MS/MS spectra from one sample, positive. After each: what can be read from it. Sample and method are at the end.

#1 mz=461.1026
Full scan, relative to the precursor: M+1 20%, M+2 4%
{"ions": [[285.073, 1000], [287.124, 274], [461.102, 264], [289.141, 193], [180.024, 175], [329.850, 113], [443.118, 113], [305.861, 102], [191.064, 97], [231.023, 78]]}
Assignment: Losses from the precursor: C6H8O6 to 285.073. Ranked ion formulas (unconfirmed): C14H23N4NaO10P+ (77% of fragment height). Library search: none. Retention time: 5.1 min. CE 15.

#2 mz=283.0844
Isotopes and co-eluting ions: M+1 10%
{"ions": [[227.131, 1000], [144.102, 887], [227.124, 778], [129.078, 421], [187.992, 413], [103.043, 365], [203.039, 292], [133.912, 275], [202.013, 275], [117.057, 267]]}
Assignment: No formula scored well. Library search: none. Retention time: 5.1 min. CE 15.

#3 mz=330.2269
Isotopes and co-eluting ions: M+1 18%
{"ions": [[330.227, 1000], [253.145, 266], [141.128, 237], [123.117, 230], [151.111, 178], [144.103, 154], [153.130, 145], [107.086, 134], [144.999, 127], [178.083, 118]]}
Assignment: Best ion formula, uncertain: C17H32NO5+. Retention time: 5.1 min. CE 15.

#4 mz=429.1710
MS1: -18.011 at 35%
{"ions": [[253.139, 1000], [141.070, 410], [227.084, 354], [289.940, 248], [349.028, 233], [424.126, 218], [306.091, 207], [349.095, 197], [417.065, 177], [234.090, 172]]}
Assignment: Losses from the precursor: C6H8O6 to 253.139. Low-mass fragments fit 141.070 C11H9+. No formula scored well. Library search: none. Retention time: 5.2 min. CE 15.

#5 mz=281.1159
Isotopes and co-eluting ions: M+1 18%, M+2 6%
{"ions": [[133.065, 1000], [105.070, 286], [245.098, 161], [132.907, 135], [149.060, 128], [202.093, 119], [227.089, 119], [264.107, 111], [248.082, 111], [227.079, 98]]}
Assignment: Best ion formula, uncertain: C18H17O3+. (p = 0.87). Retention time: 5.3 min. CE 15.
Peak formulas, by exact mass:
  m/z 105.070 C8H9+ (C10H8O3 lost)
  m/z 133.065 C9H9O+ (C9H8O2 lost)
  m/z 149.060 C9H9O2+ (C9H8O lost)
  m/z 245.098 C18H13O+ (2 H2O lost)

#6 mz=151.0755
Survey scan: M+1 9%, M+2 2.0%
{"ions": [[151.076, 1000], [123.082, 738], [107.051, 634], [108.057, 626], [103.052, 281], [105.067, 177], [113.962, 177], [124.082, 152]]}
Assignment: Losses from the precursor: CO to 123.082. Ranked ion formulas (unconfirmed): C9H11O2+ (58% of fragment height). Assuming C9H11O2+: assigned ions: 123.082 C8H11O+, 107.051 C7H7O+. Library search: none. Retention time: 5.3 min. CE 15.

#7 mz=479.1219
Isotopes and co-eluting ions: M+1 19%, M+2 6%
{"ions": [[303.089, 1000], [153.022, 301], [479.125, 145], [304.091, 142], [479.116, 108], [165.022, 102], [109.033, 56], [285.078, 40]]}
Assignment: Best ion formula, uncertain: C22H23O12+. This ion alone may not settle the call. (p = 0.55). Retention time: 5.3 min. CE 15.
Peak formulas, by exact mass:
  m/z 285.078 C16H13O5+ (C6H10O7 lost)
  m/z 303.089 C16H15O6+ (C6H8O6 lost)
  m/z 479.116 C22H23O12+ precursor

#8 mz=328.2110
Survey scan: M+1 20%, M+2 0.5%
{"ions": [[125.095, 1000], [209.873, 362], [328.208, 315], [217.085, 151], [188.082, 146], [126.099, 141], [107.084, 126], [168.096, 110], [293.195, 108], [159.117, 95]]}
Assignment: Best ion formula, uncertain: C17H30NO5+. The call may need more than this one scan. (p = 0.74). Retention time: 5.3 min. CE 15.
Peak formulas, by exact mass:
  m/z 107.084 C8H11+
  m/z 125.095 C8H13O+
  m/z 159.117 C12H15+ (C5H15NO5 lost)
  m/z 328.208 C17H30NO5+ precursor

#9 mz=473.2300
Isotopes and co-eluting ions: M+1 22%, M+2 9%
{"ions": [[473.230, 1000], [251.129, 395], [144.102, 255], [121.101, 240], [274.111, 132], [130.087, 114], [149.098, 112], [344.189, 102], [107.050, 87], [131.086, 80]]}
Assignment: Losses from the precursor: C5H7NO3 to 344.189. Low-mass fragments fit 131.086 C10H11+, 121.101 C9H13+. No formula scored well. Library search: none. Retention time: 5.4 min. CE 15.

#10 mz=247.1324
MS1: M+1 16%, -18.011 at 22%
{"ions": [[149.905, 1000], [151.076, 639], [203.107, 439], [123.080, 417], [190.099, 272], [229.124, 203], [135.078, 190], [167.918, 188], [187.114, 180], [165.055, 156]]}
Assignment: Best ion formula, uncertain: C15H19O3+. (p = 0.88). Retention time: 5.4 min. CE 15.
Peak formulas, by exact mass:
  m/z 123.080 C8H11O+ (C7H8O2 lost)
  m/z 151.076 C9H11O2+ (C6H8O lost)
  m/z 165.055 C9H9O3+ (C6H10 lost)
  m/z 187.114 C13H15O+ (C2H4O2 lost)
  m/z 203.107 C13H15O2+ (C2H4O lost)
  m/z 229.124 C15H17O2+ (H2O lost)

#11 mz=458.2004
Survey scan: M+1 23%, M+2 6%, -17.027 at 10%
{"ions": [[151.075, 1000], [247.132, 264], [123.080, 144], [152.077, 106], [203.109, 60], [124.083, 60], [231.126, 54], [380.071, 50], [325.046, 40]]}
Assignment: Ion C21H32NO10+, likely [M+NH4]+ of C21H28O10; structure open. Likely class: Organooxygen compounds. A better scan would help confirm this. (p = 0.93). Retention time: 5.4 min. CE 15.
Structure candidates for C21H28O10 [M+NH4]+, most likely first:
  gamma-CEHC glucuronide, Cc1c(OC2OC(C(=O)O)C(O)C(O)C2O)cc2c(c1C)OC(C)(CCC(=O)O)CC2 0.40
  not listed 0.60
Peak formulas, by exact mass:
  m/z 123.080 C8H11O+
  m/z 151.075 C9H11O2+
  m/z 203.109 C13H15O2+
  m/z 247.132 C15H19O3+

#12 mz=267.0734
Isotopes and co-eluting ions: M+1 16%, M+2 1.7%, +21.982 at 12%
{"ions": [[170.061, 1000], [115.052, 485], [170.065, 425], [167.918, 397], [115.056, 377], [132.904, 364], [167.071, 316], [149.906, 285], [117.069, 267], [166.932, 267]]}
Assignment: Best ion formula, uncertain: C13H12N2NaO3+. A better scan would help confirm this. Some main peaks are unassigned, so the spectrum may be mixed. Retention time: 5.5 min. CE 15.

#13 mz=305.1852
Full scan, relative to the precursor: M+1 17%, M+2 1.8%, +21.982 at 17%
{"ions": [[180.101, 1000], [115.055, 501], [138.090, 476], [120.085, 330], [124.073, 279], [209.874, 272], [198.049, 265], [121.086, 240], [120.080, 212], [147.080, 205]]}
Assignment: Low-mass fragments fit 121.086 C5H13O3+, 115.055 C9H7+. Ranked ion formulas (unconfirmed): C17H25N2O3+ (42% of fragment height). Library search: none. Retention time: 5.5 min. CE 15.

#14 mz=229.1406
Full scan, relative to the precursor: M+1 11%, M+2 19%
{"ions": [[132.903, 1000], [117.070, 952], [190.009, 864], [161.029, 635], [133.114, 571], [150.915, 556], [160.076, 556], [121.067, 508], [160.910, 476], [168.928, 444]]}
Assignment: No formula scored well. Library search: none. Retention time: 5.5 min. CE 15.

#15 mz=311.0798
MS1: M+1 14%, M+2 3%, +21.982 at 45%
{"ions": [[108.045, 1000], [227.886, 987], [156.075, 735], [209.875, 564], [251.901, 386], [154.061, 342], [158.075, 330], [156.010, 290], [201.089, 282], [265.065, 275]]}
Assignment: [M+H]+ of C12H14N4O4S; best candidate, uncertain: Sulfadimethoxine, COc1cc(NS(=O)(=O)c2ccc(N)cc2)nc(OC)n1. Retention time: 5.5 min. CE 15.

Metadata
MS platform: Waters SYNAPT G2-S
